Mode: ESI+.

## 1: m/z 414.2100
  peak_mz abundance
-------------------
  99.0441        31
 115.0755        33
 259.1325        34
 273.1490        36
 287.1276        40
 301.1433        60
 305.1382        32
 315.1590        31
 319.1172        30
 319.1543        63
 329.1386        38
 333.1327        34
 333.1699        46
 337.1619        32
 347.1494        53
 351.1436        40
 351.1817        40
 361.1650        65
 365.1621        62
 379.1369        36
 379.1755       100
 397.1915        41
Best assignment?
Small ions: 115.0755 C6H11O2+, 99.0441 C5H7O2+. No confident formula. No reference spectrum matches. RT = 6.6 min

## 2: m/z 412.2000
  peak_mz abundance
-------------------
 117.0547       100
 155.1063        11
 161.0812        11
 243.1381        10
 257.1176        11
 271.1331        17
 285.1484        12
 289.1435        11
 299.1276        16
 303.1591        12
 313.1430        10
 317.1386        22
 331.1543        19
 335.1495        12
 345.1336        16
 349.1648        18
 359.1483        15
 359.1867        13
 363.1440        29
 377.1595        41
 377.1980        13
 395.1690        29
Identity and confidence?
Small ions: 161.0812 C7H13O4+, 117.0547 C5H9O3+. No confident formula. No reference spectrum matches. RT = 6.6 min

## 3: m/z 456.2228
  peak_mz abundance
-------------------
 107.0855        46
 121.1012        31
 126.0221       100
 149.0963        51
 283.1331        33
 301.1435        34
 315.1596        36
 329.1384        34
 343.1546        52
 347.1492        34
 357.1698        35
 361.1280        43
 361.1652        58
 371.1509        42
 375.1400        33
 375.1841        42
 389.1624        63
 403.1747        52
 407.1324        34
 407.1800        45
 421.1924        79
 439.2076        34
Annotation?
C22H34NO9+; most likely C22H30O9 as [M+NH4]+. No structure assigned. RT = 6.6 min

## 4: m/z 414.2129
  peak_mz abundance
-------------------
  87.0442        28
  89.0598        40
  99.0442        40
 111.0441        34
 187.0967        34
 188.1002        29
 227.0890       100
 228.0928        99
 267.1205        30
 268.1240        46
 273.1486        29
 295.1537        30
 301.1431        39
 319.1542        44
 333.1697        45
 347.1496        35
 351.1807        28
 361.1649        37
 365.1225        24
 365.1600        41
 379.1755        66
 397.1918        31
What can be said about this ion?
C20H32NO8+; most likely C20H28O8 as [M+NH4]+. No structure assigned. RT = 6.7 min.
Peak formulas, by exact mass: 379.1755: C20H27O7+ (H2O + NH3 lost); 365.1600: C19H25O7+ (CH7NO lost); 361.1649: C20H25O6+ (2 H2O + NH3 lost); 351.1807: C19H27O6+ (CH5NO2 lost); 347.1496: C19H23O6+ (CH9NO2 lost); 333.1697: C19H25O5+ (CH7NO3 lost); 319.1542: C18H23O5+ (C2H9NO3 lost); 301.1431: C18H21O4+; 295.1537: C16H23O5+; 273.1486: C17H21O3+; 187.0967: C9H15O4+; 111.0441: C6H7O2+; 99.0442: C5H7O2+; 89.0598: C4H9O2+; 87.0442: C4H7O2+

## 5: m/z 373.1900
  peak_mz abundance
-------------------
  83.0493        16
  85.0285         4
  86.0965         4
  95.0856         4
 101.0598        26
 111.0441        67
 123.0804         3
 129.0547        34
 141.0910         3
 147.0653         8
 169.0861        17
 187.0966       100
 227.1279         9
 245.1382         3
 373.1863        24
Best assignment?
Possibly a dimer of the ion at 187.0966. Small ions: 147.0653 C6H11O4+, 129.0547 C6H9O3+, 111.0441 C6H7O2+, 101.0598 C5H9O2+, 83.0493 C5H7O+. No confident formula. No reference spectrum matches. RT = 6.7 min

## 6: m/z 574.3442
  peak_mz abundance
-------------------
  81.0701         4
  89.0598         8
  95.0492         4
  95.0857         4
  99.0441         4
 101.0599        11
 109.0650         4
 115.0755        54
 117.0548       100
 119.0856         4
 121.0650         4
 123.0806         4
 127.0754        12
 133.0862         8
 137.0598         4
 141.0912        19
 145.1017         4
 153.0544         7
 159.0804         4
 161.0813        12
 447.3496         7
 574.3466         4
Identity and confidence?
C25H52NO13+; most likely C25H48O13 as [M+NH4]+. No structure assigned. RT = 6.9 min.
Structure candidates, most likely first: C=COCCOCCOCCOCCOCCOCCOCCOCCOCCOCCOCC(=O)OC as [M+NH4]+ (0.42); CCCC(=O)OCCOCCOCCOCCOCCOCCOCCOCCOCCOCC(=O)OC as [M+NH4]+ (0.08); C=COCCOCCOCCOCCOCCOCCOCCOCCOCCOCCOCCC(=O)O as [M+NH4]+ (0.08); COC(=O)COCCOCCOCCOCCOCCOCCOCCOCCOCC(=O)OC(C)(C)C as [M+NH4]+ (0.04); COC(=O)COCCOCCOCCOCCOCCOCCOCCOCCOCCOCCOCCN as [M+H]+ (0.04); other (0.34)
Peak formulas, by exact mass: 574.3466: C25H52NO13+ precursor; 161.0813: C7H13O4+; 159.0804: C11H11O+; 153.0544: C8H9O3+; 145.1017: C11H13+; 141.0912: C8H13O2+; 137.0598: C8H9O2+; 133.0862: C6H13O3+; 127.0754: C7H11O2+; 123.0806: C8H11O+; 121.0650: C8H9O+; 117.0548: C5H9O3+; 115.0755: C6H11O2+; 101.0599: C5H9O2+; 95.0857: C7H11+; 95.0492: C6H7O+; 89.0598: C4H9O2+

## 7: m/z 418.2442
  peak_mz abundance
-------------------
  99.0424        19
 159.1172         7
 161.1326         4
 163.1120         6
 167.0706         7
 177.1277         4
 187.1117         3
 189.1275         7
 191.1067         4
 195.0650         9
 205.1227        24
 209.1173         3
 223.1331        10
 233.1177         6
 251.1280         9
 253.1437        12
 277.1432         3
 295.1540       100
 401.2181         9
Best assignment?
Ion formula C20H36NO8+; adduct and structure open. Some main peaks are unassigned, so the spectrum may be mixed. RT = 6.9 min

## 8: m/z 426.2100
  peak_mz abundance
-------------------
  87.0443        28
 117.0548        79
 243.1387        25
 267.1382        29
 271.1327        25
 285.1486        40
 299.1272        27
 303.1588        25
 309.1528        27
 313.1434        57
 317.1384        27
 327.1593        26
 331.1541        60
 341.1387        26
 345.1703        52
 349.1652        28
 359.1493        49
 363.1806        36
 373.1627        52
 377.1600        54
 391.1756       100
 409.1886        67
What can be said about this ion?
Small ions: 117.0548 C5H9O3+, 87.0443 C4H7O2+. No confident formula. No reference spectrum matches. RT = 7.0 min

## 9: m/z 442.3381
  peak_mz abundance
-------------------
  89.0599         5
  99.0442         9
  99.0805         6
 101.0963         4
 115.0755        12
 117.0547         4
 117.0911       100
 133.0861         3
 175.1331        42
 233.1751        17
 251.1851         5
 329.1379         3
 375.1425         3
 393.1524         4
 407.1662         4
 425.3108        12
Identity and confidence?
[M+NH4]+ of C21H44O8, probably PPG (7), CC(O)COC(C)COC(C)COC(C)COC(C)COC(C)COC(C)CO. Class: Organooxygen compounds. RT = 7.1 min.
Structure candidates for C21H44O8 [M+NH4]+, most likely first: PPG (7), CC(O)COC(C)COC(C)COC(C)COC(C)COC(C)COC(C)CO (0.73); CC(O)COCC(C)OCC(C)OCC(C)OCC(C)OCC(C)OCC(C)O (0.04); other (0.23)
Peak formulas, by exact mass: 425.3108: C21H45O8+ (NH3 lost); 251.1851: C12H27O5+; 233.1751: C12H25O4+; 175.1331: C9H19O3+; 117.0911: C6H13O2+; 115.0755: C6H11O2+; 99.0805: C6H11O+; 99.0442: C5H7O2+; 89.0599: C4H9O2+ (piece *COC(C)CO)

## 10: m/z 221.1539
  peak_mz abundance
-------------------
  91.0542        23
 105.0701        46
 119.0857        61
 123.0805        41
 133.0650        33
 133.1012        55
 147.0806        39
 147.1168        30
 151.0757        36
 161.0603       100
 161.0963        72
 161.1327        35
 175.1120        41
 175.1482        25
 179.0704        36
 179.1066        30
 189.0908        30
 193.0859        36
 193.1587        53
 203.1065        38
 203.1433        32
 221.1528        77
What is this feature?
Ion formula C14H21O2+; adduct and structure open. RT = 7.3 min.
Peak formulas, by exact mass: 221.1528: C14H21O2+ precursor; 203.1433: C14H19O+ (H2O lost); 193.1587: C13H21O+ (CO lost); 179.1066: C11H15O2+ (C3H6 lost); 175.1482: C13H19+ (CH2O2 lost); 175.1120: C12H15O+ (C2H6O lost); 161.1327: C12H17+ (C2H4O2 lost); 161.0963: C11H13O+ (C3H8O lost); 151.0757: C9H11O2+ (C5H10 lost); 147.1168: C11H15+ (C3H6O2 lost); 147.0806: C10H11O+ (C4H10O lost); 133.1012: C10H13+ (C4H8O2 lost); 133.0650: C9H9O+ (C5H12O lost); 123.0805: C8H11O+ (C6H10O lost); 119.0857: C9H11+; 105.0701: C8H9+; 91.0542: C7H7+

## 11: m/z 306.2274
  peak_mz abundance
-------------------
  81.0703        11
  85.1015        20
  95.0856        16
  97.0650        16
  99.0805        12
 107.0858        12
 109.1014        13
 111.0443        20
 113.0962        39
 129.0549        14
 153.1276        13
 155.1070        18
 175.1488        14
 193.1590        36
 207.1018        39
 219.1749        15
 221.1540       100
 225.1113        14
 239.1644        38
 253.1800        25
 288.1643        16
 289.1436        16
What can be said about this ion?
C15H32NO5+; most likely C15H28O5 as [M+NH4]+. No structure assigned. RT = 7.3 min.
Peak formulas, by exact mass: 253.1800: C15H25O3+ (2 H2O + NH3 lost); 239.1644: C14H23O3+ (CH9NO2 lost); 221.1540: C14H21O2+ (CH11NO3 lost); 193.1590: C13H21O+; 175.1488: C13H19+; 155.1070: C9H15O2+; 153.1276: C10H17O+; 129.0549: C6H9O3+; 113.0962: C7H13O+; 111.0443: C6H7O2+; 109.1014: C8H13+; 107.0858: C8H11+; 99.0805: C6H11O+; 97.0650: C6H9O+; 95.0856: C7H11+; 85.1015: C6H13+; 81.0703: C6H9+

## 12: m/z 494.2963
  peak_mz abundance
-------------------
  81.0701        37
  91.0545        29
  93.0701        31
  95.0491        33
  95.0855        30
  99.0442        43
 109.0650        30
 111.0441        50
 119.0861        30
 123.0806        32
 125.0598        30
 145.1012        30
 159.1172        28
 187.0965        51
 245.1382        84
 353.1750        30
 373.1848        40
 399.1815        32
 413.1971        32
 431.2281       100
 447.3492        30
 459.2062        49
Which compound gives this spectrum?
Formula candidates: C23H44NO10+ (score 0.52, explains 72%). If C23H44NO10+: assigned ions: 431.2281 C21H35O9+, 245.1382 C12H21O5+, 187.0965 C9H15O4+, 159.1172 C12H15+, 145.1012 C11H13+, 125.0598 C7H9O2+, 123.0806 C8H11O+, 119.0861 C9H11+, 111.0441 C6H7O2+, 109.0650 C7H9O+, 99.0442 C5H7O2+, 95.0855 C7H11+, 95.0491 C6H7O+, 93.0701 C7H9+, 91.0545 C7H7+, 81.0701 C6H9+. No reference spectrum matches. RT = 7.3 min

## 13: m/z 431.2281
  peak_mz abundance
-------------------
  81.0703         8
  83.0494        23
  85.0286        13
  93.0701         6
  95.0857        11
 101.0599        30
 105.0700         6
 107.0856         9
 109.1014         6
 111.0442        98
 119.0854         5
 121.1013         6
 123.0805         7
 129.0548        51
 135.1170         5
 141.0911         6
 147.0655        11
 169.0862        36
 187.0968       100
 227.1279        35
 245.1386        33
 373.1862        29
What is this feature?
C21H35O9+; most likely C21H34O9 as [M+H]+. No structure assigned. RT = 7.3 min.
Peak formulas, by exact mass: 373.1862: C18H29O8+ (C3H6O lost); 245.1386: C12H21O5+; 227.1279: C12H19O4+; 187.0968: C9H15O4+; 169.0862: C9H13O3+; 147.0655: C6H11O4+; 141.0911: C8H13O2+; 135.1170: C10H15+; 129.0548: C6H9O3+; 123.0805: C8H11O+; 121.1013: C9H13+; 119.0854: C9H11+; 111.0442: C6H7O2+; 109.1014: C8H13+; 107.0856: C8H11+; 105.0700: C8H9+; 101.0599: C5H9O2+; 95.0857: C7H11+; 93.0701: C7H9+; 85.0286: C4H5O2+; 83.0494: C5H7O+; 81.0703: C6H9+

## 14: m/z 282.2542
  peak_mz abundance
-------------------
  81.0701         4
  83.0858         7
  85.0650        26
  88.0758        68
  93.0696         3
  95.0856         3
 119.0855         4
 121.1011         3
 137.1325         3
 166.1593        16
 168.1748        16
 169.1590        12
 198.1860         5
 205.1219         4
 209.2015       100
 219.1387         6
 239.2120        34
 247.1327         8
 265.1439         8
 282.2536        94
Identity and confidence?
Formula candidates: C16H32N3O+ (score 0.53, explains 83%). If right, neutral C16H31N3O, [M+H]+. If C16H32N3O+: main product ions: 239.2120 C14H27N2O+, 209.2015 C13H25N2+, 198.1860 C12H24NO+, 169.1590 C11H21O+, 168.1748 C11H22N+, 166.1593 C11H20N+, 88.0758 C4H10NO+, 85.0650 C5H9O+, 83.0858 C6H11+, 81.0701 C6H9+. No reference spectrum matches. RT = 7.5 min

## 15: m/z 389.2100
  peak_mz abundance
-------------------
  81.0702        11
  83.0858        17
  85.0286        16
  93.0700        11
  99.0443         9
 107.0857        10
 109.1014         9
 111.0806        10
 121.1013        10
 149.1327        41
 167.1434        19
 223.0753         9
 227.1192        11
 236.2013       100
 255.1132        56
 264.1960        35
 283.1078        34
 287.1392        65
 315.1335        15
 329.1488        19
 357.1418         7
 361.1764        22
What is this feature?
Small ions: 167.1434 C11H19O+, 149.1327 C11H17+, 121.1013 C9H13+, 111.0806 C7H11O+, 109.1014 C8H13+, 107.0857 C8H11+, 99.0443 C5H7O2+, 93.0700 C7H9+, 85.0286 C4H5O2+, 83.0858 C6H11+, 81.0702 C6H9+. No confident formula. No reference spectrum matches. RT = 7.7 min

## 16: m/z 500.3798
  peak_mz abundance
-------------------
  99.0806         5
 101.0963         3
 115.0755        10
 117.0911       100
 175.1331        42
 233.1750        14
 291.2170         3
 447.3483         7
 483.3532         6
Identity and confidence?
[M+NH4]+ of C24H50O9, probably PPG (8), CC(O)COC(C)COC(C)COC(C)COC(C)COC(C)COC(C)COC(C)CO. Class: Organooxygen compounds. RT = 7.7 min.
Structure candidates for C24H50O9 [M+NH4]+, most likely first: PPG (8), CC(O)COC(C)COC(C)COC(C)COC(C)COC(C)COC(C)COC(C)CO (0.76); OCCCOCCCOCCCOCCCOCCCOCCCOCCCOCCCO (0.05); CC(O)COC(C)COC(C)COC(C)COCC(C)OCC(C)OCC(C)OCC(C)O (0.04); other (0.15)
Peak formulas, by exact mass: 483.3532: C24H51O9+ (NH3 lost); 233.1750: C12H25O4+; 175.1331: C9H19O3+; 117.0911: C6H13O2+; 115.0755: C6H11O2+; 99.0806: C6H11O+

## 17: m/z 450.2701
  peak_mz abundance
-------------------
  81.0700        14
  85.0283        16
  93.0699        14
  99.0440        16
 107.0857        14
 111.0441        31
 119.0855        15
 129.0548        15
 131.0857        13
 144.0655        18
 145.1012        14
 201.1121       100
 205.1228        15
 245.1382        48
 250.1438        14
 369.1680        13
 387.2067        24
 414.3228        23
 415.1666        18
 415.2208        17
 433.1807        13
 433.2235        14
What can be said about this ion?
Best ion formula, uncertain: C21H40NO9+. RT = 8.1 min.
Peak formulas, by exact mass: 245.1382: C12H21O5+; 205.1228: C13H17O2+; 201.1121: C10H17O4+; 145.1012: C11H13+; 131.0857: C10H11+; 129.0548: C6H9O3+; 119.0855: C9H11+; 111.0441: C6H7O2+; 107.0857: C8H11+; 99.0440: C5H7O2+; 93.0699: C7H9+; 85.0283: C4H5O2+; 81.0700: C6H9+

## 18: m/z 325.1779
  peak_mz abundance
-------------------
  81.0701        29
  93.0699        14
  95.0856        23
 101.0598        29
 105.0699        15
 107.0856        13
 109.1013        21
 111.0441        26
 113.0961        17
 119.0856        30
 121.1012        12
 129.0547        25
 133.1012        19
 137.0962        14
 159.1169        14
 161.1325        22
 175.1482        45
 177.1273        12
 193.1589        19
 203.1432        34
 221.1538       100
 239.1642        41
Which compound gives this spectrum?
Best ion formula, uncertain: C14H30O6P+. Another ion of the same compound would help confirm this. RT = 8.2 min.
Peak formulas, by exact mass: 239.1642: C14H23O3+ (H7O3P lost); 221.1538: C14H21O2+; 193.1589: C13H21O+; 177.1273: C12H17O+; 175.1482: C13H19+; 161.1325: C12H17+; 159.1169: C12H15+; 137.0962: C9H13O+; 133.1012: C10H13+; 129.0547: C6H9O3+; 121.1012: C9H13+; 119.0856: C9H11+; 113.0961: C7H13O+; 111.0441: C6H7O2+; 109.1013: C8H13+; 107.0856: C8H11+; 105.0699: C8H9+; 101.0598: C5H9O2+; 95.0856: C7H11+; 93.0699: C7H9+; 81.0701: C6H9+

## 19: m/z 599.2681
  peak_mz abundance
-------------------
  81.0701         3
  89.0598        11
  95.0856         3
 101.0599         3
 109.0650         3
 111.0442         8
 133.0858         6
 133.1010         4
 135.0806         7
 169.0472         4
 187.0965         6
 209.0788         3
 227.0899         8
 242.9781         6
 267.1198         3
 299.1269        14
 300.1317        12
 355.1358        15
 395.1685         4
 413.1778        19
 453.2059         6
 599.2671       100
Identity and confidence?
C27H44NaO13+; most likely C27H44O13 as [M+Na]+. No structure assigned. RT = 8.7 min.
Peak formulas, by exact mass: 599.2671: C27H44NaO13+ precursor; 413.1778: C18H30NaO9+; 395.1685: C18H28NaO8+; 355.1358: C15H24NaO8+; 267.1198: C12H20NaO5+; 227.0899: C9H16NaO5+; 209.0788: C9H14NaO4+; 187.0965: C9H15O4+; 169.0472: C6H10NaO4+; 135.0806: C9H11O+; 133.1010: C10H13+; 133.0858: C6H13O3+; 111.0442: C6H7O2+; 109.0650: C7H9O+; 101.0599: C5H9O2+; 95.0856: C7H11+; 89.0598: C4H9O2+; 81.0701: C6H9+

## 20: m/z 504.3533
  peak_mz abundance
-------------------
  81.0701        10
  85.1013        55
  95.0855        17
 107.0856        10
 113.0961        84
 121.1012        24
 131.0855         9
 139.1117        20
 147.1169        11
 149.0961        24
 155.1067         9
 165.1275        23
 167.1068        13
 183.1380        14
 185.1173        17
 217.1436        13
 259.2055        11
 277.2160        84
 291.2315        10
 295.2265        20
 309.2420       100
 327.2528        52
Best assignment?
C26H50NO8+; most likely C26H46O8 as [M+NH4]+. No structure assigned. RT = 10.4 min.
Peak formulas, by exact mass: 327.2528: C19H35O4+; 309.2420: C19H33O3+; 295.2265: C18H31O3+; 277.2160: C18H29O2+; 259.2055: C18H27O+; 217.1436: C11H21O4+; 185.1173: C10H17O3+; 183.1380: C11H19O2+; 167.1068: C10H15O2+; 165.1275: C11H17O+; 155.1067: C9H15O2+; 149.0961: C10H13O+; 147.1169: C11H15+; 139.1117: C9H15O+; 131.0855: C10H11+; 121.1012: C9H13+; 113.0961: C7H13O+; 107.0856: C8H11+; 95.0855: C7H11+; 85.1013: C6H13+; 81.0701: C6H9+

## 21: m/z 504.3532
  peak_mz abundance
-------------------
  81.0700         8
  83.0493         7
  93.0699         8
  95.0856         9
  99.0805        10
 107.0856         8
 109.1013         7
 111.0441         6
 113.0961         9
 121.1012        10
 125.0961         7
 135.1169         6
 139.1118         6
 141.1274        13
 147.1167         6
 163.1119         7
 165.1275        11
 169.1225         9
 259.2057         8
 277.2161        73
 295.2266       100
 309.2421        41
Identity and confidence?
C26H50NO8+; most likely C26H46O8 as [M+NH4]+. No structure assigned. RT = 10.5 min.
Peak formulas, by exact mass: 309.2421: C19H33O3+; 295.2266: C18H31O3+; 277.2161: C18H29O2+; 259.2057: C18H27O+; 169.1225: C10H17O2+; 165.1275: C11H17O+; 163.1119: C11H15O+; 147.1167: C11H15+; 141.1274: C9H17O+; 139.1118: C9H15O+; 135.1169: C10H15+; 125.0961: C8H13O+; 121.1012: C9H13+; 113.0961: C7H13O+; 111.0441: C6H7O2+; 109.1013: C8H13+; 107.0856: C8H11+; 99.0805: C6H11O+; 95.0856: C7H11+; 93.0699: C7H9+; 83.0493: C5H7O+; 81.0700: C6H9+

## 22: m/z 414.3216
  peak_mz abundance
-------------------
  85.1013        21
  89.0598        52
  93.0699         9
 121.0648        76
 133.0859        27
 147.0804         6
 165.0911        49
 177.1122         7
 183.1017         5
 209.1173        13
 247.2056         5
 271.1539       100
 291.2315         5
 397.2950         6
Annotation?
C23H44NO5+; most likely C23H40O5 as [M+NH4]+. No structure assigned. RT = 10.7 min.
Structure candidates for C23H40O5 [M+NH4]+, most likely first: CCCCCCC(C)(C)c1ccc(OCCOCCOCCOCCO)cc1 (0.30); other (0.70)
Peak formulas, by exact mass: 397.2950: C23H41O5+ (NH3 lost); 271.1539: C14H23O5+; 209.1173: C12H17O3+; 183.1017: C10H15O3+; 165.0911: C10H13O2+; 147.0804: C10H11O+; 121.0648: C8H9O+; 93.0699: C7H9+; 85.1013: C6H13+

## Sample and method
Source given for the study: environmental samples
Acquired on: Q Exactive
Study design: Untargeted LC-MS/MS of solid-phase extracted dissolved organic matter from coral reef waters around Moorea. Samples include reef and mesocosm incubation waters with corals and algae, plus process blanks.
Setting: coral reef, Moorea
Extract: solid-phase extraction (PPL)
Material: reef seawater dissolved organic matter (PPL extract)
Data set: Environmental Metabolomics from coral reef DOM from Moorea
